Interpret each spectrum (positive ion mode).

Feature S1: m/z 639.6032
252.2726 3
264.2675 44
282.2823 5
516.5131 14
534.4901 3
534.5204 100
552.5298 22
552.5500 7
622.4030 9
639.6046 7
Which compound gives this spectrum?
C39H79N2O4+; most likely C39H78N2O4 as [M+H]+. No structure assigned. Class: Sphingolipids. It comes off at 7.2 min.

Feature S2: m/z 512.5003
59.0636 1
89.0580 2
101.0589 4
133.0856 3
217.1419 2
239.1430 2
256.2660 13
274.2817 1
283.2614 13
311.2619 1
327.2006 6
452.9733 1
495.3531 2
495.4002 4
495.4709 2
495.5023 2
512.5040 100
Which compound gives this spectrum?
Fragments: 283.2614 C18H35O2+, 256.2660 C16H34NO+, 101.0589 C5H9O2+. Best ion formula, uncertain: C32H66NO3+. It comes off at 7.6 min.

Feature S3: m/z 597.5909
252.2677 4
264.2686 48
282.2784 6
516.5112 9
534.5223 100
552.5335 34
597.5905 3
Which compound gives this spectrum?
Mass differences fit C2H7N to 552.5335. Assigned ions: 552.5335 C35H70NO3+, 534.5223 C35H68NO2+, 516.5112 C35H66NO+, 282.2784 C18H36NO+, 264.2686 C18H34N+. Likely the lipid Cer 37:1;O2 (C37H73NO3, [M+NH4]+). It comes off at 7.2 min.

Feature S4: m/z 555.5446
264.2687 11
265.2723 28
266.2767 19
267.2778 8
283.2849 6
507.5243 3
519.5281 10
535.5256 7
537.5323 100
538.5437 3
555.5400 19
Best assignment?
Mass differences fit H2O to 537.5323, 2 H2O to 519.5281. Formula candidates: C34H71N2O3+ 0.90. The first would be C34H70N2O3 as [M+H]+. Assuming C34H71N2O3+: fragments: 537.5323 C34H69N2O2+, 519.5281 C34H67N2O+, 264.2687 C18H34N+. It comes off at 7.2 min.

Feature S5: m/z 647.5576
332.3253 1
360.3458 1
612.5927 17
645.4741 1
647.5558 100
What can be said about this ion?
Best ion formula, uncertain: C39H76NaO5+. It comes off at 9.0 min.

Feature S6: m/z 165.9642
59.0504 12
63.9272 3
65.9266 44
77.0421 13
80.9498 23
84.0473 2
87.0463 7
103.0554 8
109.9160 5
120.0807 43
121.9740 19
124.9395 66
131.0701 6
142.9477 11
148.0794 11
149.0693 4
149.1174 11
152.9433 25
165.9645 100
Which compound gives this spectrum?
Likely inorganic or metal-containing ion. It comes off at 9.0 min.

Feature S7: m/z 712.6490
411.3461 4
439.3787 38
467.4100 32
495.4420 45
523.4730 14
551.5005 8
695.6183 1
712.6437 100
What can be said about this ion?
Peaks explained: 551.5005 C35H67O4+, 523.4730 C33H63O4+, 495.4420 C31H59O4+, 467.4100 C29H55O4+, 439.3787 C27H51O4+, 411.3461 C25H47O4+. Best ion formula, uncertain: C43H86NO6+. It comes off at 9.5 min.

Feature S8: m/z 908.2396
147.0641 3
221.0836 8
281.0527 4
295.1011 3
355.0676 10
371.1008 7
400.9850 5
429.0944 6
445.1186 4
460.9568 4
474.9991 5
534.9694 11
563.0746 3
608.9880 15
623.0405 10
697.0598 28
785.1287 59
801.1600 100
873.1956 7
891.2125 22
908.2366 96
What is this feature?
Likely siloxane background ion. A better scan would help confirm this. It comes off at 8.0 min.

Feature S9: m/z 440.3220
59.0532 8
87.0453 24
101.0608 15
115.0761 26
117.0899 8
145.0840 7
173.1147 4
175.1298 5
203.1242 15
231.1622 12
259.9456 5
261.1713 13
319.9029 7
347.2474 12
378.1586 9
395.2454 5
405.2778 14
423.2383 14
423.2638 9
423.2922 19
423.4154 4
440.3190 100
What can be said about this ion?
Low-mass fragments fit 101.0608 C5H9O2+, 87.0453 C4H7O2+. It comes off at 9.6 min.

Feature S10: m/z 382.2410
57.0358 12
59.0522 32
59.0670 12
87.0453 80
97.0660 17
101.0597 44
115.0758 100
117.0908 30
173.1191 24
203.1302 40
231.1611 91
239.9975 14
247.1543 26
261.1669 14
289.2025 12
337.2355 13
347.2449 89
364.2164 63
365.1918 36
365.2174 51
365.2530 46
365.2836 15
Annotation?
Mass differences fit NH3 to 365.2174. Formula candidates: C21H36NO3S+ 0.71. The first would be C21H35NO3S as [M+H]+. Assuming C21H36NO3S+: fragments: 115.0758 C6H11O2+, 87.0453 C4H7O2+. It comes off at 8.6 min.

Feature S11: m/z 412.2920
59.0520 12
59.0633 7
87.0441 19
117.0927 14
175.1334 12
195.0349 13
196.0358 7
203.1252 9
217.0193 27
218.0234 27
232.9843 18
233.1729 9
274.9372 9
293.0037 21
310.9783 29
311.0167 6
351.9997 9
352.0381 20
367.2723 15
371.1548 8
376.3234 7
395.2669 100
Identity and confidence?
Mass differences fit NH3 to 395.2669, CH3NO to 367.2723. Low-mass fragments fit 87.0441 C4H7O2+. It comes off at 8.4 min.

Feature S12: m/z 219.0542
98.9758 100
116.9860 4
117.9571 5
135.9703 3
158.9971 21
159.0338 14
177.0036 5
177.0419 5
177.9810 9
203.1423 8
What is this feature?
Likely metal adduct ion. It comes off at 6.9 min.

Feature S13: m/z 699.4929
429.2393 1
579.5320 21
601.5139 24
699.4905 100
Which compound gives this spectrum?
Mass differences fit H3PO4 to 601.5139. Fragment formulas: 601.5139 C37H70NaO4+, 579.5320 C35H72NaO4+, 429.2393 C20H39NaO6P+. C37H73NaO8P+; most likely C37H73O8P as [M+Na]+. No structure assigned. Class: Glycerophospholipids. It comes off at 7.1 min.

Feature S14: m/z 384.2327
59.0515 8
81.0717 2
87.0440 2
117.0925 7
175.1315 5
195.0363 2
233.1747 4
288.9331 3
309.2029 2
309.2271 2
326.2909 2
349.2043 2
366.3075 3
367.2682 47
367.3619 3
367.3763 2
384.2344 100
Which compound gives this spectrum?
Best ion formula, uncertain: C18H35NNaO6+. Another ion of the same compound would help confirm this. It comes off at 8.0 min.

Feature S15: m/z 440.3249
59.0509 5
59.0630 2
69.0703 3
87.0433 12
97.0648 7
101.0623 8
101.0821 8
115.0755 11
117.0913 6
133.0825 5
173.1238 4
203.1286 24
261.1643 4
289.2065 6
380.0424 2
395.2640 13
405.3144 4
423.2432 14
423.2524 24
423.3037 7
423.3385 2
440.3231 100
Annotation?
Low-mass fragments fit 87.0433 C4H7O2+, 69.0703 C5H9+. It comes off at 8.8 min.

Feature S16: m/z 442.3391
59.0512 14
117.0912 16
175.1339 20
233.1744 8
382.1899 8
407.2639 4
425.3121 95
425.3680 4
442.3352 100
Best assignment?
Mass differences fit NH3 to 425.3121. It comes off at 9.6 min.

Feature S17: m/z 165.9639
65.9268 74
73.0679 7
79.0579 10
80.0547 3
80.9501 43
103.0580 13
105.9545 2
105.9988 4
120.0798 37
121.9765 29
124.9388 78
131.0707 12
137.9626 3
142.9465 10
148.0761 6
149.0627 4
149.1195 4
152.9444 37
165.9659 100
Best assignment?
Likely inorganic or metal-containing ion. It comes off at 9.5 min.

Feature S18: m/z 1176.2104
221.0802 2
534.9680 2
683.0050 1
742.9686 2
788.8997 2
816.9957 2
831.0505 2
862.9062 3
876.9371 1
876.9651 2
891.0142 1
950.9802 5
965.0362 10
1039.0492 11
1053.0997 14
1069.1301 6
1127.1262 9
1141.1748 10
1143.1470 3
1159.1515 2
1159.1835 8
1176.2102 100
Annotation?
Mass differences fit NH3 to 1159.1835, H2O + NH3 to 1141.1748. It comes off at 8.6 min.

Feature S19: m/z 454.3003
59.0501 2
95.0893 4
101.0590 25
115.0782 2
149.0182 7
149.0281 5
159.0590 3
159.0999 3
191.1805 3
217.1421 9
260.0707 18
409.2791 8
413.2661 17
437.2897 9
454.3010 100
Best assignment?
Mass differences fit CH3NO to 409.2791. Low-mass fragments fit 59.0501 C3H7O+. It comes off at 8.6 min.

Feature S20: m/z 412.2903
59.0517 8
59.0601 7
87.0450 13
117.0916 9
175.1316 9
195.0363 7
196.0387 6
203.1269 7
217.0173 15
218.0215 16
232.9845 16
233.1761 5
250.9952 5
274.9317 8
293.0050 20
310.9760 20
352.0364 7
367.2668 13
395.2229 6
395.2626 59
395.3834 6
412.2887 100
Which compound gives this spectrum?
Mass differences fit NH3 to 395.2626. Low-mass fragments fit 87.0450 C4H7O2+, 59.0601 C2H7N2+. It comes off at 8.0 min.

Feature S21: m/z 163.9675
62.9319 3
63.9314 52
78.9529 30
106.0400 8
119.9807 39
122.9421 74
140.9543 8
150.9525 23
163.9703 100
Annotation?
Likely inorganic or metal-containing ion. It comes off at 9.5 min.

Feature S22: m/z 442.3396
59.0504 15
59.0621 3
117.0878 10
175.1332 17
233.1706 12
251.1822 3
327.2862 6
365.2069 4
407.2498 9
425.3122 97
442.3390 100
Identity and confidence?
Mass differences fit NH3 to 425.3122. Low-mass fragments fit 59.0504 C3H7O+. It comes off at 7.6 min.

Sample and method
Source: Homo sapiens
Run type: standard
Method: positive mode
Material: lipid standards
Title: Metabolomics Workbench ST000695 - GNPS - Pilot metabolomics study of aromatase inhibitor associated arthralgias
